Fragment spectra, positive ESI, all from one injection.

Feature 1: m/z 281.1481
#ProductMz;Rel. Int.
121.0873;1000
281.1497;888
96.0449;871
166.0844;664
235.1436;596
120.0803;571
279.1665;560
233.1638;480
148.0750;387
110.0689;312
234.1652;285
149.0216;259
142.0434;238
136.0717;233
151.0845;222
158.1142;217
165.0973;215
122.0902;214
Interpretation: Ranked ion formulas (unconfirmed): C14H21N2O4+ 0.67. Top candidate: [M+H]+ of C14H20N2O4. Under C14H21N2O4+: fragment formulas: 235.1436 C13H19N2O2+, 166.0844 C9H12NO2+, 149.0216 C8H5O3+, 148.0750 C9H10NO+, 120.0803 C8H10N+, 96.0449 C5H6NO+. Retention time: 2.9 min.

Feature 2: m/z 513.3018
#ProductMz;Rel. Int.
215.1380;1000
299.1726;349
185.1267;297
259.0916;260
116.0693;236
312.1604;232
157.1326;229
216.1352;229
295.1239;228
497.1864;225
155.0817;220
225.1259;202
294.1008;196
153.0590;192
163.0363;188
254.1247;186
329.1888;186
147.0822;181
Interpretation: Low-mass fragments fit 116.0693 C5H10NO2+. Retention time: 3.1 min.

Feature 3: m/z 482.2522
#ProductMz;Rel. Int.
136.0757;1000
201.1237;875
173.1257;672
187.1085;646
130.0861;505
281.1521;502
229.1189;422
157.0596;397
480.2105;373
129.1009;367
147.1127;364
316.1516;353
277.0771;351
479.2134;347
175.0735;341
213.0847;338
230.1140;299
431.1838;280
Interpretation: Low-mass fragments fit 157.0596 C6H9N2O3+, 136.0757 C8H10NO+, 130.0861 C6H12NO2+. Often a marker: 136.0757 (tyrosine immonium); isomers are possible. Retention time: 3.1 min.

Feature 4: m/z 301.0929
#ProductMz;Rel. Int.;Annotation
159.0912;1000;C10H11N2+
132.0802;332;C9H10N+
186.1017;301;C11H12N3+
184.0850;175;C11H10N3+
257.1010;170;C13H13N4O2+
143.1180;163;
170.0582;154;
301.0949;131;C14H13N4O4+ precursor
160.0938;118;
142.1202;114;
130.0658;110;
258.0902;105;
144.0789;104;
214.0964;101;C12H12N3O+
128.1051;95;
187.1014;77;
115.0517;77;
171.0737;77;
Interpretation: Likely 2-(7,8-dimethyl-2,4-dioxobenzo[g]pteridin-10-yl)acetic acid, Cc1cc2nc3c(=O)[nH]c(=O)nc-3n(CC(=O)O)c2cc1C (C14H12N4O4, [M+H]+). Estimated probability 0.70. Retention time: 3.2 min.
Ranked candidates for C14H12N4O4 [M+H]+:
  2-(7,8-dimethyl-2,4-dioxobenzo[g]pteridin-10-yl)acetic acid, Cc1cc2nc3c(=O)[nH]c(=O)nc-3n(CC(=O)O)c2cc1C 70%
  not listed 30%

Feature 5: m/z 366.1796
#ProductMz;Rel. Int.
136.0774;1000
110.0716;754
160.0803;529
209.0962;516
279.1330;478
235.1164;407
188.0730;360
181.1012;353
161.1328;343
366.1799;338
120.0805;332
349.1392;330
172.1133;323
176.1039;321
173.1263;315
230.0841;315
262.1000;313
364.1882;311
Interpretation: Low-mass fragments fit 161.1328 C12H17+, 120.0805 C8H10N+. Often a marker: 120.0805 (phenylalanine immonium); isomers are possible. Retention time: 3.2 min.

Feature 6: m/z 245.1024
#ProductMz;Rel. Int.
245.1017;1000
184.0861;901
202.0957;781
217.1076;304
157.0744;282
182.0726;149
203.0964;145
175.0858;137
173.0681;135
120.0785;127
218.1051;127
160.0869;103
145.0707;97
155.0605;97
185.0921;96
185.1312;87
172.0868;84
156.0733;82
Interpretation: Mass differences fit CO to 217.1076, HNCO to 202.0957. Ranked ion formulas (unconfirmed): C12H13N4O2+ 0.34. Retention time: 3.2 min.

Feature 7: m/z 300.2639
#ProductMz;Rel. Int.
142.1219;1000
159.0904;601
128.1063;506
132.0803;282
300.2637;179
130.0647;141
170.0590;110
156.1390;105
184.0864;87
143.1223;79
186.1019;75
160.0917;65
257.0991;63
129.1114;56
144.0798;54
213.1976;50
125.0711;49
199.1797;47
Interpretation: Ranked ion formulas (unconfirmed): C16H34N3O2+ 0.79. Top candidate: [M+H]+ of C16H33N3O2. Under C16H34N3O2+: main product ions: 199.1797 C11H23N2O+, 144.0798 C10H10N+, 142.1219 C8H16NO+, 132.0803 C9H10N+, 130.0647 C9H8N+, 128.1063 C7H14NO+, 125.0711 C6H9N2O+. Retention time: 3.2 min.

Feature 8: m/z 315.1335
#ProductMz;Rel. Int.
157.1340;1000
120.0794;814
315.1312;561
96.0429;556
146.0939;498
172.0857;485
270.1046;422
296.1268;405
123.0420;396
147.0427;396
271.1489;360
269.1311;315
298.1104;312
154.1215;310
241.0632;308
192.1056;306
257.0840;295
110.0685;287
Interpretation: Likely formula C17H18N2O4 ([M+H]+, ion C17H19N2O4+). Retention time: 3.3 min.

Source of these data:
Organisms in the study include: Homo sapiens, Rattus norvegicus
Acquired on: maXis
Preparation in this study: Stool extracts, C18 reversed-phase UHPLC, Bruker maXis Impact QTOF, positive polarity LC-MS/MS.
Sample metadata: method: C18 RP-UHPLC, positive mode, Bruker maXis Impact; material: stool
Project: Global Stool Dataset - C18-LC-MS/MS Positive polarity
